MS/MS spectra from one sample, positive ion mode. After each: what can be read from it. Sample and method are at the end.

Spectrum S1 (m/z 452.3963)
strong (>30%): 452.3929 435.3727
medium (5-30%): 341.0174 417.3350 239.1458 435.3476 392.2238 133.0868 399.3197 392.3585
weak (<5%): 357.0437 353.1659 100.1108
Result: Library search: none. Candidate ion formulas, none certain: C30H50N3+ (21% of fragment height). Precursor loses NH3 to 435.3727. By mass alone: 133.0868 C6H13O3+. Eluted at 2.6 min.

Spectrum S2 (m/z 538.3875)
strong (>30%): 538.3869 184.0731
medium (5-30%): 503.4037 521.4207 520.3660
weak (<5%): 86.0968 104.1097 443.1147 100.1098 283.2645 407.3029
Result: A weak lead: LPC 19:0, C27H56NO7P, [M+H]+. A better scan would help confirm this. Eluted at 2.6 min.
Peak assignments: 86.0968 = C5H12N+; 184.0731 = C5H15NO4P+; 283.2645 = C18H35O2+; 538.3869 = C27H57NO7P+ (precursor)

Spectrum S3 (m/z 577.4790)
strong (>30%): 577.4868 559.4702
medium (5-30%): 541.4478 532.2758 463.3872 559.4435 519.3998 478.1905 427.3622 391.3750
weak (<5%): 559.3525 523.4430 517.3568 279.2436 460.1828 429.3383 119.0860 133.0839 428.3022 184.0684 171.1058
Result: C36H65O5+; most likely C36H64O5 as [M+H]+. No structure assigned. A better scan would help confirm this. Eluted at 2.6 min.
Peak assignments: 119.0860 = C9H11+; 559.4702 = C36H63O4+ loss of H2O; 577.4868 = C36H65O5+ (precursor)

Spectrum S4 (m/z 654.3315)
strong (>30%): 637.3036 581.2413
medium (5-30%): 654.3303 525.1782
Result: [M+NH4]+ of C33H50O8P2; best candidate, uncertain: CC(C)(C)c1ccc(OP2(=O)OCC3(CO2)COP(=O)(Oc2ccc(C(C)(C)C)cc2C(C)(C)C)OC3)c(C(C)(C)C)c1. Eluted at 2.6 min.
Possible structures for C33H50O8P2 [M+NH4]+ (probability): CC(C)(C)c1ccc(OP2(=O)OCC3(CO2)COP(=O)(Oc2ccc(C(C)(C)C)cc2C(C)(C)C)OC3)c(C(C)(C)C)c1: 0.63; something else: 0.37
Peak assignments: 525.1782 = C25H35O8P2+ loss of C8H19N; 581.2413 = C29H43O8P2+ loss of C4H11N; 637.3036 = C33H51O8P2+ loss of NH3; 654.3303 = C33H54NO8P2+ (precursor)

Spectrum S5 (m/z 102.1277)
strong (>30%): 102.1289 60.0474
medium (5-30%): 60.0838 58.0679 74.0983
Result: Best ion formula, uncertain: C6H16N+. Eluted at 2.7 min.

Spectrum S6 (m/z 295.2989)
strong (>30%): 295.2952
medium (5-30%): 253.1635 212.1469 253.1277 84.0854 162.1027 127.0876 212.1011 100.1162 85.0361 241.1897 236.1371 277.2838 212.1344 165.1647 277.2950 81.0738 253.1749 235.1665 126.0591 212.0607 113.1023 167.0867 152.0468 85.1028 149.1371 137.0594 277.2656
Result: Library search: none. Formula: undetermined. By mass alone: 165.1647 C12H21+. Eluted at 2.7 min.

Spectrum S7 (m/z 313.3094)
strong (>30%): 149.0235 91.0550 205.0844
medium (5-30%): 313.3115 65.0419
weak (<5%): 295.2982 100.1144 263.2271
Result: Best ion formula, uncertain: C20H41O2+. Eluted at 2.7 min.

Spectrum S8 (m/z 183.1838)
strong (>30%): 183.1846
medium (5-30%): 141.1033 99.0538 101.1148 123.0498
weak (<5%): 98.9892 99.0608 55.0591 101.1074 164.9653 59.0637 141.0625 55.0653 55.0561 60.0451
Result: Best ion formula, uncertain: C11H23N2+. A better scan would help confirm this. Eluted at 2.7 min.

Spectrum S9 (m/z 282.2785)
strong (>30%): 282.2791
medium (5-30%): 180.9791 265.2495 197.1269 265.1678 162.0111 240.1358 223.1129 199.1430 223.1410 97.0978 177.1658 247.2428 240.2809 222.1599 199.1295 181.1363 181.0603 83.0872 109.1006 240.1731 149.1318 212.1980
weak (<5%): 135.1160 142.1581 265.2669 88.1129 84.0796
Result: Best ion formula, uncertain: C18H36NO+. Eluted at 2.7 min.

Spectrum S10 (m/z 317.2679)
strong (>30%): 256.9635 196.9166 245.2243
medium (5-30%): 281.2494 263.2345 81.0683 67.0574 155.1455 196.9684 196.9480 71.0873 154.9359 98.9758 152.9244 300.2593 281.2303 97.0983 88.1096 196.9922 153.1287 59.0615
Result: The ion is C18H37O4+. A better scan would help confirm this. Much of the strong signal is not assigned to this ion. Eluted at 2.7 min.

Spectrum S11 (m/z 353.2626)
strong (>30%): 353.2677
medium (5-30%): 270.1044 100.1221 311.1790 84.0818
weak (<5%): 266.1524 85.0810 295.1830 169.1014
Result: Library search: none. Formula: undetermined. By mass alone: 84.0818 C5H10N+. Eluted at 2.7 min.

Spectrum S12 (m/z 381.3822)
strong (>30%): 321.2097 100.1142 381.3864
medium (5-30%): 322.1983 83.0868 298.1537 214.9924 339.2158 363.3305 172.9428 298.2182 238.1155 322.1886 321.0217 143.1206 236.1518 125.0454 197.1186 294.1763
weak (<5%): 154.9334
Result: Best ion formula, uncertain: C24H49N2O+. A better scan would help confirm this. Much of the strong signal is not assigned to this ion. Eluted at 2.7 min.

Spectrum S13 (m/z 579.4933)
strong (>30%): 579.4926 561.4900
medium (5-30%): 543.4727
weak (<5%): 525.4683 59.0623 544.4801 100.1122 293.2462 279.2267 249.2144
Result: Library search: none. Formula: undetermined. Precursor loses 2 H2O to 543.4727. By mass alone: 100.1122 C6H14N+. Eluted at 2.7 min.

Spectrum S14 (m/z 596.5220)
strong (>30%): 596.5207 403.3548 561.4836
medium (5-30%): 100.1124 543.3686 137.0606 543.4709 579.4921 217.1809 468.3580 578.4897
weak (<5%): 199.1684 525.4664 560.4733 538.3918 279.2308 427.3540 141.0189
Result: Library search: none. Formula: undetermined. By mass alone: 137.0606 C8H9O2+, 100.1124 C6H14N+. Eluted at 2.7 min.

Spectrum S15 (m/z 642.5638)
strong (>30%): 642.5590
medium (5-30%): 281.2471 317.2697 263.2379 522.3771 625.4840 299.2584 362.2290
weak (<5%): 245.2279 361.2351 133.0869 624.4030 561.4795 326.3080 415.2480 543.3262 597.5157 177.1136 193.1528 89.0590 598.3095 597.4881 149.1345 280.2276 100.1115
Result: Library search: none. Candidate ion formulas, none certain: C38H76NO6+ (45% of fragment height). Under C38H76NO6+: main product ions: 317.2697 C18H37O4+, 299.2584 C18H35O3+, 281.2471 C18H33O2+, 280.2276 C17H30NO2+, 263.2379 C18H31O+, 245.2279 C18H29+. Eluted at 2.7 min.

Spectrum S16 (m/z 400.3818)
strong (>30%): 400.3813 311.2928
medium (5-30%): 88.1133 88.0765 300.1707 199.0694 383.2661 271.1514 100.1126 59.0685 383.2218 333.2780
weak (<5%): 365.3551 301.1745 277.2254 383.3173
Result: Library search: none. Formula: undetermined. By mass alone: 100.1126 C6H14N+, 88.0765 C4H10NO+. Eluted at 2.8 min.

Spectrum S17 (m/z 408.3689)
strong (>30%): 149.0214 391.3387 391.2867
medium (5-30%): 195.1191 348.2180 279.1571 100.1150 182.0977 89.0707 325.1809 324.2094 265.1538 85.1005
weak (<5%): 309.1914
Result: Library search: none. Formula: undetermined. By mass alone: 89.0707 C3H9N2O+, 85.1005 C6H13+. Eluted at 2.8 min.

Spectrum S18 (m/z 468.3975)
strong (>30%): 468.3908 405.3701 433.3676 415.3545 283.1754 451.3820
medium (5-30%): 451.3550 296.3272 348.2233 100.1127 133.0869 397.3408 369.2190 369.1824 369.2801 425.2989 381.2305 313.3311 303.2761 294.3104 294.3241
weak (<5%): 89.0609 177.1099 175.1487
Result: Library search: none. Formula: undetermined. By mass alone: 133.0869 C6H13O3+, 100.1127 C6H14N+. Eluted at 2.8 min.

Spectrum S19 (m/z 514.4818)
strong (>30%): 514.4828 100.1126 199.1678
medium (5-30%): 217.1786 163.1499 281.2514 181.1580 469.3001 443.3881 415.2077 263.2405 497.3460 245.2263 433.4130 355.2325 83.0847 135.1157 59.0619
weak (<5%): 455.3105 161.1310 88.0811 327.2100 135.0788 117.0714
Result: Best ion formula, uncertain: C31H64NO4+. Eluted at 2.8 min.

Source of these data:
Run type: pooled QC
Method: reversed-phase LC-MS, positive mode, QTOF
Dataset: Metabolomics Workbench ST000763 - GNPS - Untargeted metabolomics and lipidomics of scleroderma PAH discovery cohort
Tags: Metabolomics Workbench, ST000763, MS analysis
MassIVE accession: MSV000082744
